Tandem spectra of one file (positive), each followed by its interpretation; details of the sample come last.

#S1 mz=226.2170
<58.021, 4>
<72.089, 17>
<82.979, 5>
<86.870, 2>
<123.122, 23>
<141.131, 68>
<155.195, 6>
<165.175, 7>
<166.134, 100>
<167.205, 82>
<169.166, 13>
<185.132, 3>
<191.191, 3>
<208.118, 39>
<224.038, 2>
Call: Tentative composition C14H28NO+. This scan alone may not settle the call. It comes off at 1335 s.

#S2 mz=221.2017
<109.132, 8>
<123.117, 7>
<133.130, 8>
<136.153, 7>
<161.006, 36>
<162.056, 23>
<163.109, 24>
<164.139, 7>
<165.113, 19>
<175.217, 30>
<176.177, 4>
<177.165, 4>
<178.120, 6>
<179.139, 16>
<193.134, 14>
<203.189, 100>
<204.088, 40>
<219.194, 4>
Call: Low-mass fragments fit 123.117 C9H15+. It comes off at 1336 s.

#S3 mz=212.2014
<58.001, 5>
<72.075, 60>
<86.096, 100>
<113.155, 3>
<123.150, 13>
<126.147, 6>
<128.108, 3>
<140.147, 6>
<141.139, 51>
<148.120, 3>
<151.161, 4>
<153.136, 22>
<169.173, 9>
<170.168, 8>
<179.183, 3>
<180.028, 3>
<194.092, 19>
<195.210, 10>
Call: C13H26NO+; most likely C13H25NO as [M+H]+. No structure assigned. It comes off at 1337 s.

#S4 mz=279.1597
<107.082, 1>
<149.024, 100> C8H5O3+
<188.091, 1>
<191.948, 1>
<274.987, 1>
<279.156, 3> precursor
Call: C16H23O4+; most likely C16H22O4 as [M+H]+. No structure assigned. Class: Benzene and substituted derivatives. Confidence 0.83. It comes off at 1338 s.
Possible structures for C16H22O4 [M+H]+ (probability): Diisobutyl phthalate, CC(C)COC(=O)c1ccccc1C(=O)OCC(C)C, p=0.26; Octyl hydrogen phthalate, CCCCCCCCOC(=O)c1ccccc1C(=O)O, p=0.06; Dibutyl phthalate, CCCCOC(=O)c1ccccc1C(=O)OCCCC, p=0.06; other, p=0.62

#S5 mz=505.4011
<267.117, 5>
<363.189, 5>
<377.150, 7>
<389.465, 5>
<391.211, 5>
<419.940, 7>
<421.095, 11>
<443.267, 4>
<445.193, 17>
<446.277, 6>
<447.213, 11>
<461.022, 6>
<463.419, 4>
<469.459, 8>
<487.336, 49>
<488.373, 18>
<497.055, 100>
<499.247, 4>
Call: Tentative composition C30H53N2O4+. This scan alone may not settle the call. It comes off at 1340 s.

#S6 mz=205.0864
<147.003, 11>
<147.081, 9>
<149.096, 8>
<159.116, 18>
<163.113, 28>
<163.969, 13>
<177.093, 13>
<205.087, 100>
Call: Tentative composition C12H13O3+. This scan alone may not settle the call. It comes off at 1342 s.

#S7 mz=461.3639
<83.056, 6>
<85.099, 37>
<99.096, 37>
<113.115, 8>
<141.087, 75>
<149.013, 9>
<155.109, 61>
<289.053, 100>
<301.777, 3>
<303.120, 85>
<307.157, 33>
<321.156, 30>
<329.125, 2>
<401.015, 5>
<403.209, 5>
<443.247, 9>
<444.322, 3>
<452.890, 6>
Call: Tentative composition C29H49O4+. This scan alone may not settle the call. Much of the strong signal is not assigned to this ion. It comes off at 1344 s.

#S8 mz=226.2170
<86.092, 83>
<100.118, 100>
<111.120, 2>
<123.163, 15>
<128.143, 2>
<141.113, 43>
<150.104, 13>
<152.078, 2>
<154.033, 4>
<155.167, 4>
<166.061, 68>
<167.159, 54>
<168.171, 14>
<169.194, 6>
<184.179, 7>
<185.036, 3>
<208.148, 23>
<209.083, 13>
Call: Tentative composition C14H28NO+. This scan alone may not settle the call. Much of the strong signal is not assigned to this ion. It comes off at 1349 s.

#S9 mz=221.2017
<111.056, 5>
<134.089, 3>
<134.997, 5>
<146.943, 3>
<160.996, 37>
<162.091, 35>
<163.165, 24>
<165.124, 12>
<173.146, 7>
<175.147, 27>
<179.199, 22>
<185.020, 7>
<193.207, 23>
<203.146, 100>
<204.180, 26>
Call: Precursor loses CO to 193.207. It comes off at 1350 s.

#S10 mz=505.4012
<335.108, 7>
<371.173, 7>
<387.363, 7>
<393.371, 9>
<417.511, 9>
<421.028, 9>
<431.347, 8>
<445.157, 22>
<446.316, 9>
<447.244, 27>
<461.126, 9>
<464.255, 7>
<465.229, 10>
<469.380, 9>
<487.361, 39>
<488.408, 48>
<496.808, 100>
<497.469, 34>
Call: Tentative composition C30H53N2O4+. This scan alone may not settle the call. Much of the strong signal is not assigned to this ion. It comes off at 1353 s.

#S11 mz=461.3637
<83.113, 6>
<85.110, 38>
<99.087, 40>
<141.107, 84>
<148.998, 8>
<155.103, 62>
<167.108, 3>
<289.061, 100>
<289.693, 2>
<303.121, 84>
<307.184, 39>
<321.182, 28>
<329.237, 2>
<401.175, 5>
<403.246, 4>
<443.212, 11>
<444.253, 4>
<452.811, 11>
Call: Tentative composition C29H49O4+. This scan alone may not settle the call. Much of the strong signal is not assigned to this ion. It comes off at 1355 s.

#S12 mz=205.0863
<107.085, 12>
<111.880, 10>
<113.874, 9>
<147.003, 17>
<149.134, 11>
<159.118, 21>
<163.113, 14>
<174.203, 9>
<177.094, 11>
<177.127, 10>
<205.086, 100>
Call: The ion is C12H13O3+. This scan alone may not settle the call. It comes off at 1356 s.

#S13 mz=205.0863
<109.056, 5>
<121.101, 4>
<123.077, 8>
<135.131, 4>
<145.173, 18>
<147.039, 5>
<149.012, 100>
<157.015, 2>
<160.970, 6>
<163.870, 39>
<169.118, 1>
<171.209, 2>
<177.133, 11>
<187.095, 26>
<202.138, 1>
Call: The ion is C12H13O3+. This scan alone may not settle the call. Much of the strong signal is not assigned to this ion. It comes off at 1356 s.

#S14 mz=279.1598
<112.885, 2>
<115.060, 2>
<149.024, 100> C8H5O3+
<233.896, 1>
<261.890, 1>
<279.157, 6> precursor
Call: C16H23O4+; most likely C16H22O4 as [M+H]+. No structure assigned. Class: Benzene and substituted derivatives. Confidence 0.83. It comes off at 1363 s.
Possible structures for C16H22O4 [M+H]+ (probability): Octyl hydrogen phthalate, CCCCCCCCOC(=O)c1ccccc1C(=O)O, p=0.25; Diisobutyl phthalate, CC(C)COC(=O)c1ccccc1C(=O)OCC(C)C, p=0.06; Dibutyl phthalate, CCCCOC(=O)c1ccccc1C(=O)OCCCC, p=0.05; other, p=0.64

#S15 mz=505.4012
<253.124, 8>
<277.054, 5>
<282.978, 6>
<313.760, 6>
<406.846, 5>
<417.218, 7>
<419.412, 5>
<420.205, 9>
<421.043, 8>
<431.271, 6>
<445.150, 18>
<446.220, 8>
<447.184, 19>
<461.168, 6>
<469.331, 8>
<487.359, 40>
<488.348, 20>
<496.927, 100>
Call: Tentative composition C30H53N2O4+. This scan alone may not settle the call. It comes off at 1365 s.

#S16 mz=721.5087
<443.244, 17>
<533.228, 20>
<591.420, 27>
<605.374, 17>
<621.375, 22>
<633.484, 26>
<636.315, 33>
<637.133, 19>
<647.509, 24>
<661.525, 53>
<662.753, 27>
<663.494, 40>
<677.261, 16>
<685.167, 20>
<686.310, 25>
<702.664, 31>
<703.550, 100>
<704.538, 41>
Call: Precursor loses C2H2O3 to 647.509. It comes off at 1368 s.

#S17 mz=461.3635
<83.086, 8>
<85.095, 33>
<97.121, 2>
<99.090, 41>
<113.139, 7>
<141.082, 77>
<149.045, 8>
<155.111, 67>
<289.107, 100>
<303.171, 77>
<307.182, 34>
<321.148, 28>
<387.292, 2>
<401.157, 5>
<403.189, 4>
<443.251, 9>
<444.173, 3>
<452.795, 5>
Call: The ion is C29H49O4+. This scan alone may not settle the call. Much of the strong signal is not assigned to this ion. It comes off at 1369 s.

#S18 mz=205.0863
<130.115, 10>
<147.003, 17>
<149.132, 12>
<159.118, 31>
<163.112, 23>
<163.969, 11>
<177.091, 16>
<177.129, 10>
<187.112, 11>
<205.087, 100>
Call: The ion is C12H13O3+. This scan alone may not settle the call. It comes off at 1369 s.

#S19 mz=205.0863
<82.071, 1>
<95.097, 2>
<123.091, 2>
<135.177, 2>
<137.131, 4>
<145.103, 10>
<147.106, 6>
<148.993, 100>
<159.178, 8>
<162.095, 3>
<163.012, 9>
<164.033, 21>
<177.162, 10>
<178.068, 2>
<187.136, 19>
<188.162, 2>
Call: Tentative composition C12H13O3+. This scan alone may not settle the call. Much of the strong signal is not assigned to this ion. It comes off at 1370 s.

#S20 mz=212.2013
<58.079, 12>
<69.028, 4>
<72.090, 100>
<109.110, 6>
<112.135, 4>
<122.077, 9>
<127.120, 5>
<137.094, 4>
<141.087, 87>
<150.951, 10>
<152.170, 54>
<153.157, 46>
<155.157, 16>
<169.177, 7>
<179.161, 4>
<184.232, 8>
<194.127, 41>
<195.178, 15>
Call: Tentative composition C13H26NO+. This scan alone may not settle the call. Much of the strong signal is not assigned to this ion. It comes off at 1374 s.

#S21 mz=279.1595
<149.024, 100> C8H5O3+
<177.925, 1>
<217.085, 1>
<279.156, 6>
Call: C16H23O4+; most likely C16H22O4 as [M+H]+. No structure assigned. Class: Benzene and substituted derivatives. Confidence 0.85. It comes off at 1375 s.
Possible structures for C16H22O4 [M+H]+ (probability): Dibutyl phthalate, CCCCOC(=O)c1ccccc1C(=O)OCCCC, p=0.26; Diisobutyl phthalate, CC(C)COC(=O)c1ccccc1C(=O)OCC(C)C, p=0.06; Octyl hydrogen phthalate, CCCCCCCCOC(=O)c1ccccc1C(=O)O, p=0.05; other, p=0.63

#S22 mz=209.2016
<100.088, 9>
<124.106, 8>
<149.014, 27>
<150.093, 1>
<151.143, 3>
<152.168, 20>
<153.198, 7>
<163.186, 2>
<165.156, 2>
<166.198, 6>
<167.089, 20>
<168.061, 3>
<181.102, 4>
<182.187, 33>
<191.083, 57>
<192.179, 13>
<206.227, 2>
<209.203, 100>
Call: The ion is C13H25N2+. This scan alone may not settle the call. It comes off at 1379 s.

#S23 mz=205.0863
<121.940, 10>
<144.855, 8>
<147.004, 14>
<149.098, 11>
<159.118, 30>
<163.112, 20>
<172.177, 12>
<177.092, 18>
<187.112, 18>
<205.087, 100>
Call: The ion is C12H13O3+. This scan alone may not settle the call. It comes off at 1380 s.

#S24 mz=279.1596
<97.954, 1>
<116.994, 1>
<149.024, 100> C8H5O3+
<254.958, 1>
Call: C16H23O4+; most likely C16H22O4 as [M+H]+. No structure assigned. Class: Benzene and substituted derivatives. Confidence 0.83. It comes off at 1387 s.
Possible structures for C16H22O4 [M+H]+ (probability): Octyl hydrogen phthalate, CCCCCCCCOC(=O)c1ccccc1C(=O)O, p=0.25; Diisobutyl phthalate, CC(C)COC(=O)c1ccccc1C(=O)OCC(C)C, p=0.06; Dibutyl phthalate, CCCCOC(=O)c1ccccc1C(=O)OCCCC, p=0.05; other, p=0.64

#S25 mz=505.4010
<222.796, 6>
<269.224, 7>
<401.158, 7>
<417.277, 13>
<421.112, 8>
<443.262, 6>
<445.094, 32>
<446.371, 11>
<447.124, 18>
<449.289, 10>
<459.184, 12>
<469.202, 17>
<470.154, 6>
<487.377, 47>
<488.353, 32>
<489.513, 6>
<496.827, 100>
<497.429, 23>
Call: Tentative composition C30H53N2O4+. This scan alone may not settle the call. Much of the strong signal is not assigned to this ion. It comes off at 1389 s.

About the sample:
Acquired on: LTQ Velos ETD
Run type: blank
Method: LC-MS/MS lipidomics, positive mode
Study: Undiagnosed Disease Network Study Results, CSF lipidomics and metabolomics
